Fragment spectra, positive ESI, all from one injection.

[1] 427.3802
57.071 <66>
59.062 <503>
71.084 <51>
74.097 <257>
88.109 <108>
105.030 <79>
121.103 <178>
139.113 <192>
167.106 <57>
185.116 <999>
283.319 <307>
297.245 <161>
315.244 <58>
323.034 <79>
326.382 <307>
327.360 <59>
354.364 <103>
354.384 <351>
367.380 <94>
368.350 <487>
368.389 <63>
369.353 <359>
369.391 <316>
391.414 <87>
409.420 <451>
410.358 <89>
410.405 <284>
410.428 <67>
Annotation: C26H51O4+; most likely C26H50O4 as [M+H]+. No structure assigned. It comes off at 330 s.

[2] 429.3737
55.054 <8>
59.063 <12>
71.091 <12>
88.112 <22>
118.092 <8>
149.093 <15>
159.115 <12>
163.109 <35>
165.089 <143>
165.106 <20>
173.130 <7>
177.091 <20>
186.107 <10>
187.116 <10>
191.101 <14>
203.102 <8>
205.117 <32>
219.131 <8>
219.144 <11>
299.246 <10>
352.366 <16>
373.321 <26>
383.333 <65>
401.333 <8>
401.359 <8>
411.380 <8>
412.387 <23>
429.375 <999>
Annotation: Small ions: 88.112 C5H14N+, 55.054 C4H7+. Formula: undetermined. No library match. It comes off at 330 s.

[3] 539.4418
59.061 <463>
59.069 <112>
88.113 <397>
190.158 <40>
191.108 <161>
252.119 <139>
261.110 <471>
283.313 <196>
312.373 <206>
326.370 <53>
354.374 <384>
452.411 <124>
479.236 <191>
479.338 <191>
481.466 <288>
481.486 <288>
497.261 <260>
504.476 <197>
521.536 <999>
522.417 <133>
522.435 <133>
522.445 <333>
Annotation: Tentative composition C31H59N2O5+. This ion alone may not settle the call. It comes off at 331 s.

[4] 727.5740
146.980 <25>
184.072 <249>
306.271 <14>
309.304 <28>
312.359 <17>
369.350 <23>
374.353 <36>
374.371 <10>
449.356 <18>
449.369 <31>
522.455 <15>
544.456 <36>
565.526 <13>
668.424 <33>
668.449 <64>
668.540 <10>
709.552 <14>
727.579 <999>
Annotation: Tentative composition C41H80N2O6P+. Confidence 0.59. It comes off at 331 s.
Peak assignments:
m/z 184.072 C5H15NO4P+
m/z 369.350 C27H45+
m/z 668.540 C39H75NO5P+ (C2H5NO lost)
m/z 727.579 C41H80N2O6P+ (precursor)

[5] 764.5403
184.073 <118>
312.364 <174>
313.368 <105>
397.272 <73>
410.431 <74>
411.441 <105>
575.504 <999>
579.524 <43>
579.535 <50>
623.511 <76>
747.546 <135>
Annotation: C40H79NO10P+; most likely C40H75O10P as [M+NH4]+. No structure assigned. Likely class: Glycerophospholipids. A better scan would help confirm this. Confidence 0.84. It comes off at 331 s.
Peak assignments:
m/z 184.073 C5H15NO4P+
m/z 312.364 C21H46N+
m/z 575.504 C37H67O4+
m/z 579.535 C37H71O4+

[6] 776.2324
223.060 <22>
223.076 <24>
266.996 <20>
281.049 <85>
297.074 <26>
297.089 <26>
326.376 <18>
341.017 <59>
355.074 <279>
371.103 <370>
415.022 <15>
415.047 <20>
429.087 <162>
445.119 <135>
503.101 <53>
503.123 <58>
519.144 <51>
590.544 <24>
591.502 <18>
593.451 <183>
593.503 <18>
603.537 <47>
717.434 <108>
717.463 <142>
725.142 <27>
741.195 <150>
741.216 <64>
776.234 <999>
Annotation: Reads as siloxane background ion. Confidence 0.95. It comes off at 332 s.

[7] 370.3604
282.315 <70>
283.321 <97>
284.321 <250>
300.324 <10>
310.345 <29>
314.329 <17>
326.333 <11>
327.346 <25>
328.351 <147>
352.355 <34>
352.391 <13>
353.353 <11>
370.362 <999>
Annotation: Tentative composition C23H46NO2+. The selected precursor is its M+2 isotope peak. It comes off at 333 s.

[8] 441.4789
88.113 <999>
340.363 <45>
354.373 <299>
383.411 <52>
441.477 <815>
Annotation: Tentative formulas, best first: C28H61N2O+, score 0.55. The first would be C28H60N2O as [M+H]+. Assuming C28H61N2O+: fragments: 354.373 C23H48NO+, 88.113 C5H14N+. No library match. It comes off at 336 s.

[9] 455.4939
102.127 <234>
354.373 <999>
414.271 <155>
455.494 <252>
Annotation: Tentative formulas, best first: C29H63N2O+, score 0.72. The first would be C29H62N2O as [M+H]+. Assuming C29H63N2O+: fragments: 354.373 C23H48NO+, 102.127 C6H16N+. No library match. It comes off at 336 s.

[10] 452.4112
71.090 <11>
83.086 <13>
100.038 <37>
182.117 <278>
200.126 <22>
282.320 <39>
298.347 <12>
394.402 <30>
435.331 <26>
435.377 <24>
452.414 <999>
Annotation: Tentative formulas, best first: C28H54NO3+, score 0.69. The first would be C28H53NO3 as [M+H]+. Assuming C28H54NO3+: main product ions: 394.402 C26H52NO+, 298.347 C20H44N+, 182.117 C10H16NO2+, 100.038 C4H6NO2+, 83.086 C6H11+. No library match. It comes off at 338 s.

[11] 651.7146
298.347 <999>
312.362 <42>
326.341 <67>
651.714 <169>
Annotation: Tentative composition C43H91N2O+. Confidence 0.53. It comes off at 338 s.
Peak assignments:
m/z 298.347 C20H44N+
m/z 312.362 C21H46N+
m/z 326.341 C21H44NO+
m/z 651.714 C43H91N2O+ (precursor)
Possible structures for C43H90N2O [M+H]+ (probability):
1,3-bis(didecylamino)propan-2-ol, CCCCCCCCCCN(CCCCCCCCCC)CC(O)CN(CCCCCCCCCC)CCCCCCCCCC (0.40)
something else (0.60)

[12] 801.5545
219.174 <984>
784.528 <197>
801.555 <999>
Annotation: Tentatively Irganox 3114, CC(C)(C)c1cc(Cn2c(=O)n(Cc3cc(C(C)(C)C)c(O)c(C(C)(C)C)c3)c(=O)n(Cc3cc(C(C)(C)C)c(O)c(C(C)(C)C)c3)c2=O)cc(C(C)(C)C)c1O (C48H69N3O6, [M+NH4]+). Likely class: Benzene and substituted derivatives. Confidence 0.65. It comes off at 339 s.
Peak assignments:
m/z 219.174 C15H23O+
m/z 784.528 C48H70N3O6+ (NH3 lost)
m/z 801.555 C48H73N4O6+ (precursor)
Possible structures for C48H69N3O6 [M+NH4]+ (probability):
Irganox 3114, CC(C)(C)c1cc(Cn2c(=O)n(Cc3cc(C(C)(C)C)c(O)c(C(C)(C)C)c3)c(=O)n(Cc3cc(C(C)(C)C)c(O)c(C(C)(C)C)c3)c2=O)cc(C(C)(C)C)c1O (0.65)
something else (0.35)

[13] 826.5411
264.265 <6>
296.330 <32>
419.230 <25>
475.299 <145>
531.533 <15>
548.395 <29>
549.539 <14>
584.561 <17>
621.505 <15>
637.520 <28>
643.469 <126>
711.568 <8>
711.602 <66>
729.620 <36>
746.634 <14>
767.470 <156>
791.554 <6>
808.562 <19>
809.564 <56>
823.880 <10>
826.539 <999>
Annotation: Ion formula C46H78NNaO8P+; adduct and structure open. Likely class: Glycerophospholipids. Confidence 0.93. It comes off at 339 s.
Peak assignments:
m/z 264.265 C16H35NNa+
m/z 296.330 C20H42N+
m/z 419.230 C22H37NaO4P+
m/z 475.299 C28H44O4P+
m/z 584.561 C36H74NO4+
m/z 637.520 C42H69O4+
m/z 826.539 C46H78NNaO8P+ (precursor)

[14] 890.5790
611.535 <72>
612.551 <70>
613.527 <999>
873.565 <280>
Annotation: Tentative composition C46H85NO13P+. This ion alone may not settle the call. Confidence 0.67. It comes off at 340 s.
Peak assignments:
m/z 612.551 C44H70N+

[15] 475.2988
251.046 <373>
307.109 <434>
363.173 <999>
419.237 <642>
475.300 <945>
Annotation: Tentatively bis(2,4-ditert-butylphenyl) hydrogen phosphate, CC(C)(C)c1ccc(OP(=O)(O)Oc2ccc(C(C)(C)C)cc2C(C)(C)C)c(C(C)(C)C)c1 (C28H43O4P, [M+H]+). Likely class: Organic phosphoric acids and derivatives. Confidence 0.59. It comes off at 341 s.
Peak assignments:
m/z 251.046 C12H12O4P+
m/z 307.109 C16H20O4P+
m/z 363.173 C20H28O4P+
m/z 475.300 C28H44O4P+ (precursor)
Possible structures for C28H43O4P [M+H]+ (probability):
bis(2,4-ditert-butylphenyl) hydrogen phosphate, CC(C)(C)c1ccc(OP(=O)(O)Oc2ccc(C(C)(C)C)cc2C(C)(C)C)c(C(C)(C)C)c1 (0.59)
something else (0.41)

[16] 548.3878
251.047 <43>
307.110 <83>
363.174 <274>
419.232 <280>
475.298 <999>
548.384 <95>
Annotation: Tentative formulas, best first: C32H55NO4P+, score 0.26. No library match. It comes off at 341 s.

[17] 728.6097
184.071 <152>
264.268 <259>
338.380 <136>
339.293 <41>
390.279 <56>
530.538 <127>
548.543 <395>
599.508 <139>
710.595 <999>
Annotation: Neutral losses: H2O to 710.595, C6H12O6 to 548.543. Formula: undetermined. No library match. It comes off at 341 s.

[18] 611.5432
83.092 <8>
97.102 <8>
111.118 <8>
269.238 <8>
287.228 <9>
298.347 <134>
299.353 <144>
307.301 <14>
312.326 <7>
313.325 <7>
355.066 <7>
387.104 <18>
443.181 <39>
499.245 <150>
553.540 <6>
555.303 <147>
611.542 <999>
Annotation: Small ions: 111.118 C8H15+, 97.102 C7H13+. Formula: undetermined. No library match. It comes off at 343 s.

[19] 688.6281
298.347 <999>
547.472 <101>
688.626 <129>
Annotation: Tentative composition C44H82NO4+. Confidence 0.55. It comes off at 344 s.
Peak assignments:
m/z 298.347 C20H44N+
m/z 547.472 C35H63O4+
m/z 688.626 C44H82NO4+ (precursor)

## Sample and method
Sample origin: Mus musculus
Strain: C57BL/6
Material: dorsal root ganglia
Time: 24 weeks of age
Treatment: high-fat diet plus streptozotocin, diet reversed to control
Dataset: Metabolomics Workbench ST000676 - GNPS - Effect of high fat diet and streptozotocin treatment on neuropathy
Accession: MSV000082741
